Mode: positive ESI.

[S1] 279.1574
{"peak_list": {"149.0230": [100, "C8H5O3+"]}}
-> C16H23O4+; most likely C16H22O4 as [M+H]+. No structure assigned. Likely class: Benzene and substituted derivatives. Estimated probability 0.88. Retention 17.4 min.
Possible structures for C16H22O4 [M+H]+ (probability): 0.29 Dibutyl phthalate, CCCCOC(=O)c1ccccc1C(=O)OCCCC; 0.07 Octyl hydrogen phthalate, CCCCCCCCOC(=O)c1ccccc1C(=O)O; 0.06 Diisobutyl phthalate, CC(C)COC(=O)c1ccccc1C(=O)OCC(C)C; 0.58 not listed

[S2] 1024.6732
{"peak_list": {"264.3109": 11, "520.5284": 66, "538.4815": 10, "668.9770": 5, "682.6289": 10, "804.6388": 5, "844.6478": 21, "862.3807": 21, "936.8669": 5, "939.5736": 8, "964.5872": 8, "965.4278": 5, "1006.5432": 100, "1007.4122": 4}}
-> Best ion formula, uncertain: C52H98NO18+. This scan alone may not settle the call. Some main peaks are unassigned, so the spectrum may be mixed. Retention 17.5 min.

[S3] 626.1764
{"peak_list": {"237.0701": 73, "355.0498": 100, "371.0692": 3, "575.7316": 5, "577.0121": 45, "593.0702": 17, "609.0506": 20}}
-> Likely siloxane background ion. This scan alone may not settle the call. Estimated probability 0.93. Retention 17.6 min.

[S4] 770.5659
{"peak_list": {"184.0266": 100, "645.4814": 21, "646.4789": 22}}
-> Best ion formula, uncertain: C43H81NO8P+. This scan alone may not settle the call. Retention 17.9 min.

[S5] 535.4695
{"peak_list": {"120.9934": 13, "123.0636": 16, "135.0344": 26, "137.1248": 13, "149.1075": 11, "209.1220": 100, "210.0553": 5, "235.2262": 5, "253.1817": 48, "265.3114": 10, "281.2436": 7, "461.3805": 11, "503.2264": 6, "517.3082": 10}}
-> Composition C34H63O4+; not identified further. This scan alone may not settle the call. Retention 17.9 min.

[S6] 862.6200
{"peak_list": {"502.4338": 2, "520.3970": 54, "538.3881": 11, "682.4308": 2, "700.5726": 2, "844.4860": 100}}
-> Composition C46H88NO13+; not identified further. This scan alone may not settle the call. Some main peaks are unassigned, so the spectrum may be mixed. Retention 18.0 min.

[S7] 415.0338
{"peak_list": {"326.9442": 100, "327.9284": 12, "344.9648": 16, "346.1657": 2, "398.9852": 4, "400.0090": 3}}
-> Likely inorganic or metal-containing ion. Estimated probability 0.65. Retention 18.4 min.

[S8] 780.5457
{"peak_list": {"146.9814": [90, "C2H5NaO4P+"], "184.0728": 12, "441.2370": 2, "465.2368": [6, "C23H39NaO6P+"], "575.5019": 47, "597.4843": 100, "721.4767": [31, "C39H71NaO8P+ (loss of C3H9N)"], "780.5498": [12, "C42H80NNaO8P+ (precursor)"]}}
-> C42H80NNaO8P+; most likely C42H80NO8P as [M+Na]+. No structure assigned. Likely class: Glycerophospholipids. Estimated probability 0.83. Retention 18.8 min.

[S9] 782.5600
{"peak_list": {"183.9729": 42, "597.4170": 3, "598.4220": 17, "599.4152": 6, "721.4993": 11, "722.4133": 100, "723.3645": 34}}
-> Best ion formula, uncertain: C42H82NNaO8P+. This scan alone may not settle the call. Some main peaks are unassigned, so the spectrum may be mixed. Retention 18.8 min.

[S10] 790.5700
{"peak_list": {"184.0432": 100, "184.8094": 3, "478.3807": 2, "480.3412": 2, "502.3177": 4, "504.3217": 3, "550.2864": 12, "605.5155": [51, "C41H67NO2+•"], "649.5716": 8, "662.3412": 2, "731.4194": 4}}
-> Best ion formula, uncertain: C46H81NO7P+. This scan alone may not settle the call. Estimated probability 0.70. Retention 18.9 min.

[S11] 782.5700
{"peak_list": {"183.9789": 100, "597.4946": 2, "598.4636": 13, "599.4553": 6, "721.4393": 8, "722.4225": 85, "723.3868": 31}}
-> Best ion formula, uncertain: C44H81NO8P+. This scan alone may not settle the call. Some main peaks are unassigned, so the spectrum may be mixed. Retention 19.0 min.

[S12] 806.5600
{"peak_list": {"146.9815": [52, "C2H5NaO4P+"], "184.0729": 17, "465.2370": 3, "601.5181": [27, "C39H69O4+"], "623.4994": 100, "747.4927": [61, "C41H73NaO8P+ (loss of C3H9N)"], "806.5659": [38, "C44H82NNaO8P+ (precursor)"]}}
-> Probably PC 36:3, C44H82NO8P, as [M+Na]+. Estimated probability 0.84. Retention 19.0 min.

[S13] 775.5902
{"peak_list": {"146.9814": 100, "184.0728": [4, "C5H15NO4P+"], "225.2206": 2, "272.2961": 3, "427.2211": 2, "474.2962": [6, "C24H45NO6P+"], "570.5456": [52, "C35H72NO4+"], "592.5281": [65, "C37H70NO4+"], "716.5207": [17, "C39H75NO8P+ (loss of C3H9N)"], "775.5935": [6, "C42H84N2O8P+ (precursor)"]}}
-> Best ion formula, uncertain: C42H84N2O8P+. This ion alone may not settle the call. Estimated probability 0.78. Retention 19.1 min.

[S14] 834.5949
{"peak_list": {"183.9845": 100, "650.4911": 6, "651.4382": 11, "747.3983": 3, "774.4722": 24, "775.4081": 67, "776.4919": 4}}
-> Best ion formula, uncertain: C48H85NO8P+. This scan alone may not settle the call. Some main peaks are unassigned, so the spectrum may be mixed. Retention 19.5 min.

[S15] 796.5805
{"peak_list": {"184.0231": [100, "C7H6NO5+"], "185.0103": 3, "612.5176": 2, "655.5237": [11, "C35H76O8P+"], "673.5952": 3, "736.4658": 9, "737.4724": 8, "753.4445": 33}}
-> Best ion formula, uncertain: C45H83NO8P+. Retention 19.6 min.

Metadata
Species: Homo sapiens
Mass spectrometer: LTQ Velos ETD
Clinical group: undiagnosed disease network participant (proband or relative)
Material: blood plasma
Method: LC-MS/MS lipidomics, positive mode
Study: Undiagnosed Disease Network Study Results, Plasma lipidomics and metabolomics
